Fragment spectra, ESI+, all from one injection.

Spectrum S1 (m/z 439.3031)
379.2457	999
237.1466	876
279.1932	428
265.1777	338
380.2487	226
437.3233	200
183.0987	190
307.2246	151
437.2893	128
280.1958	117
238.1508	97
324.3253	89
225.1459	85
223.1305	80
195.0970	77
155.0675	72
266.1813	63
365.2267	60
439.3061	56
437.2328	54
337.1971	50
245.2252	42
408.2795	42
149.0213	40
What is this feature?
Fragment formulas: 379.2457 C20H36NaO5+, 279.1932 C15H28NaO3+, 265.1777 C14H26NaO3+, 237.1466 C12H22NaO3+. Best ion formula, uncertain: C23H44NaO6+. Confidence 0.59. tR 232 s.

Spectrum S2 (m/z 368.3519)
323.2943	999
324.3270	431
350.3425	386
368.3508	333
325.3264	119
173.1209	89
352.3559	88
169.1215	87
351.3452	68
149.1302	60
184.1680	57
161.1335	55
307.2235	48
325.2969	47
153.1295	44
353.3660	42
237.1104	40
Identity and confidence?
Precursor loses C2H7N to 323.2943. Fragments: 350.3425 C23H44NO+, 324.3270 C21H42NO+, 323.2943 C21H39O2+. C23H46NO2+; most likely C23H45NO2 as [M+H]+. No structure assigned. Confidence 0.81. tR 242 s.
Structure candidates for C23H45NO2 [M+H]+, most likely first: C=C(CCCC(C)CCCC(C)CCCC(C)C)C(=O)OCCN(C)C, p=0.12; 3-(dimethylamino)propyl (Z)-octadec-9-enoate, CCCCCCCCC=CCCCCCCCC(=O)OCCCN(C)C (in silico), p=0.10; 2-(dimethylamino)ethyl (Z)-nonadec-10-enoate, CCCCCCCCC=CCCCCCCCCC(=O)OCCN(C)C, p=0.08; 1-(dimethylamino)propyl (Z)-octadec-9-enoate, CCCCCCCCC=CCCCCCCCC(=O)OC(CC)N(C)C, p=0.03; none of these, p=0.67

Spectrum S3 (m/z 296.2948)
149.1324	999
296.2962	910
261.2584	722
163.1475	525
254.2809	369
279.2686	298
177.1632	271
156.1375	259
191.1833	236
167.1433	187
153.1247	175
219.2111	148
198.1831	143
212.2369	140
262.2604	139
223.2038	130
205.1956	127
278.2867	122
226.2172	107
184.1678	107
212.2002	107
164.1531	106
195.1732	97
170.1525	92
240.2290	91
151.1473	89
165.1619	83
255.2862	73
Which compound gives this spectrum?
Precursor loses NH3 to 279.2686. By mass alone: 167.1433 C11H19O+, 151.1473 C11H19+. Ranked ion formulas (unconfirmed): C19H38NO+ (score 0.92, explains 49%). If right, neutral C19H37NO, [M+H]+. tR 252 s.

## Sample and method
Acquired on: maXis
Method: LC-MS/MS, maXis Q-ToF, positive mode
Material: synthetic acyl ester mixture with fatty acid C19:1
Run type: standard
Dataset: Synthetic mixtures of acyl esters
